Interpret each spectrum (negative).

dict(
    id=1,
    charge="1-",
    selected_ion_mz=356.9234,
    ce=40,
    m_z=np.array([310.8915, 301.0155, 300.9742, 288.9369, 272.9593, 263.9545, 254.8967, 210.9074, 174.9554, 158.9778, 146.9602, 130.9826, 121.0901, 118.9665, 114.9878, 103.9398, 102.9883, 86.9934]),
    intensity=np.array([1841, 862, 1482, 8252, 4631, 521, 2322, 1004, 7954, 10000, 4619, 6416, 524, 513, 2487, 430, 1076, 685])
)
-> Reads as inorganic or metal-containing ion. Confidence 0.80. Retention time: 71 s.

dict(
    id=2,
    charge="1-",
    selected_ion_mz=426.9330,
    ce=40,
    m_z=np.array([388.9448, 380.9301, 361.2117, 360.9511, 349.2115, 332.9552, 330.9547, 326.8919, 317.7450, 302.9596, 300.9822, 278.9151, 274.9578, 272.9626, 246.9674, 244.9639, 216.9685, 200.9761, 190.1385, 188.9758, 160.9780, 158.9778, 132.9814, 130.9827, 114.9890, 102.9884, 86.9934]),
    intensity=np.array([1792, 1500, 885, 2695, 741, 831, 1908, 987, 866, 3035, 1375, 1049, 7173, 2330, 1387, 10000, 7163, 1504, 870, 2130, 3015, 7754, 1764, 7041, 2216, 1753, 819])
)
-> Reads as inorganic or metal-containing ion. Confidence 0.80. Retention time: 71 s.

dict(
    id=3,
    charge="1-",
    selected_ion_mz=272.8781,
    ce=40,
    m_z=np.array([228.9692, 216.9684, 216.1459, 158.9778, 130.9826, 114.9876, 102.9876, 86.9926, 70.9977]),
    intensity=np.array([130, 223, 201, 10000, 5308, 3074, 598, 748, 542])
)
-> Reads as inorganic or metal-containing ion. Confidence 0.80. The spectrum may be mixed. Retention time: 71 s.

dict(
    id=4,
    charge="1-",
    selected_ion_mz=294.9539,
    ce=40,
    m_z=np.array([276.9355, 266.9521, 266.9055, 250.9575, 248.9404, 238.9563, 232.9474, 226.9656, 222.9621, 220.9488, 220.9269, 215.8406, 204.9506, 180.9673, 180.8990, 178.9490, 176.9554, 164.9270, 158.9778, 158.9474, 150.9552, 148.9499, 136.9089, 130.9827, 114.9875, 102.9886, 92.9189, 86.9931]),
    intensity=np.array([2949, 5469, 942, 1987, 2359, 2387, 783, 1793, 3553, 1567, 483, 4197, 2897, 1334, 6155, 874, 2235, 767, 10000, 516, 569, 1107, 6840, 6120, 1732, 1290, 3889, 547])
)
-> Reads as inorganic or metal-containing ion. Confidence 0.80. The spectrum may be mixed. Retention time: 71 s.

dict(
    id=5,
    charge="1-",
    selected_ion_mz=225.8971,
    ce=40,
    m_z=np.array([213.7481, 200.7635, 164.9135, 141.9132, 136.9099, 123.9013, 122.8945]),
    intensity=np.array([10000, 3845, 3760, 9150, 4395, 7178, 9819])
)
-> Reads as inorganic or metal-containing ion. Confidence 0.80. Retention time: 71 s.

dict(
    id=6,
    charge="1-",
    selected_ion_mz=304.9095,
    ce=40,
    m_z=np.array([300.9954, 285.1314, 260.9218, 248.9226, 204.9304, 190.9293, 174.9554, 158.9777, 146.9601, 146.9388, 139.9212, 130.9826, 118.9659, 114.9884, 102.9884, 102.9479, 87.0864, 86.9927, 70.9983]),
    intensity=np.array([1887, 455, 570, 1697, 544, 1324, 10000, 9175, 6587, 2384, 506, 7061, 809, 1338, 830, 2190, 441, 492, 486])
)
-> Reads as inorganic or metal-containing ion. Confidence 0.80. Retention time: 72 s.

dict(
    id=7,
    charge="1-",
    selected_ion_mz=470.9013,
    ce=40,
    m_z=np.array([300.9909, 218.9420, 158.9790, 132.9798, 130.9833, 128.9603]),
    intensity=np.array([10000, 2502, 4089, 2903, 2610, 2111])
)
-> Reads as inorganic or metal-containing ion. Confidence 0.80. Retention time: 72 s.

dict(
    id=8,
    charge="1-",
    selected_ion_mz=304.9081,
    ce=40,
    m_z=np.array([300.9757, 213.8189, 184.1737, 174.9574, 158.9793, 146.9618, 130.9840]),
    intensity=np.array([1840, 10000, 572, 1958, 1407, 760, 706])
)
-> Reads as inorganic or metal-containing ion. Confidence 0.65. Retention time: 73 s.

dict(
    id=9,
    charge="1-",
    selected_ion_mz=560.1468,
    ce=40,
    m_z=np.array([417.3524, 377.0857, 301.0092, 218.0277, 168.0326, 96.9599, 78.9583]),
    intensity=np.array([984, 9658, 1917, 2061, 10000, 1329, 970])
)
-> Tentative formulas, best first: C23H32NO11P2- (score 0.29, explains 92%). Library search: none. Retention time: 80 s.

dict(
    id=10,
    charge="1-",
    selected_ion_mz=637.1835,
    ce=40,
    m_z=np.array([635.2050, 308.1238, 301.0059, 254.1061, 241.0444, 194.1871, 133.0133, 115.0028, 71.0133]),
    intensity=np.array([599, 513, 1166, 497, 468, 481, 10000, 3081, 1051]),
    ann=["", "", "", "", "", "", "C4H5O5-", "C4H3O4-", "C3H3O2-"]
)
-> Tentative composition C22H37O21-. This ion alone may not settle the call. Confidence 0.83. Retention time: 83 s.

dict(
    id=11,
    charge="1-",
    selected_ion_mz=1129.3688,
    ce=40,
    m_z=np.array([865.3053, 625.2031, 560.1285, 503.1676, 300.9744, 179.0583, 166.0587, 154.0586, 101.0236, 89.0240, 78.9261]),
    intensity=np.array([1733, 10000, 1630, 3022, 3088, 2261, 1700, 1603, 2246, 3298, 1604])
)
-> No confident formula. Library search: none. Retention time: 83 s.

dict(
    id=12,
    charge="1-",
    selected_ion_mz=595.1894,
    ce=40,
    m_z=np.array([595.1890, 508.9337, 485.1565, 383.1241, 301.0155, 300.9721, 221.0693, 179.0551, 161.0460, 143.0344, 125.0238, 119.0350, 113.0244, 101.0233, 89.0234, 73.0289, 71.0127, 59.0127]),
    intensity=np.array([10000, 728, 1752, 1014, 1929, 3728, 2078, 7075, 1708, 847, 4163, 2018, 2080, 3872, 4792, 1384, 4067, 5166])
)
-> No confident formula. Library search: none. Retention time: 85 s.

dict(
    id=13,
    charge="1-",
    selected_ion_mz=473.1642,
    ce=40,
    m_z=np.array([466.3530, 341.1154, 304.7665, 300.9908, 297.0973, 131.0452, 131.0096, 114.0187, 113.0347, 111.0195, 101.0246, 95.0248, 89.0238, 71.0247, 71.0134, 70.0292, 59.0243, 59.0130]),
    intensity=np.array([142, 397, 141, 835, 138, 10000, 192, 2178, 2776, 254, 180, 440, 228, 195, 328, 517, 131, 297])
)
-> Tentative formulas, best first: C28H26ClN2O3- (score 0.24, explains 89%). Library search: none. Retention time: 86 s.

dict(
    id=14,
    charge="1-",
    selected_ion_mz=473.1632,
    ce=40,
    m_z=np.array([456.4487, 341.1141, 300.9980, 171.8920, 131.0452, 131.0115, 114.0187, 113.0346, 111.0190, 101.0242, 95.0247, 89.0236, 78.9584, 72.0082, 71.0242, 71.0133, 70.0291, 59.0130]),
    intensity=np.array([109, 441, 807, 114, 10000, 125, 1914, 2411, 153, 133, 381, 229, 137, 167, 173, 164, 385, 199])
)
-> No confident formula. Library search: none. Retention time: 86 s.

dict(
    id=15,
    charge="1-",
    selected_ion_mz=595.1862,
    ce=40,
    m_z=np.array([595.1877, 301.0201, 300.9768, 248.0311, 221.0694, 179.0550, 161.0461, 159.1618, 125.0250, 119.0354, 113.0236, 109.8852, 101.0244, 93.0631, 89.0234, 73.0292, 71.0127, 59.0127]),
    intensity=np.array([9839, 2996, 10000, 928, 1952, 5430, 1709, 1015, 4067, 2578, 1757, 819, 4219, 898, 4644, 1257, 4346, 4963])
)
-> No confident formula. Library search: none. Retention time: 87 s.

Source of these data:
Organism or sample type: Triticum aestivum
MS platform: Thermo Q Exactive HF-X Orbitrap
Preparation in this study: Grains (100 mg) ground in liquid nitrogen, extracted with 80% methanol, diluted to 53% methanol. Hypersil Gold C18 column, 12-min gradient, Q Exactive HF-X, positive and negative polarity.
Material: grain
Method: negative polarity, C18
Strain: Zhengmai 7698
Extract: 80% methanol
Sample: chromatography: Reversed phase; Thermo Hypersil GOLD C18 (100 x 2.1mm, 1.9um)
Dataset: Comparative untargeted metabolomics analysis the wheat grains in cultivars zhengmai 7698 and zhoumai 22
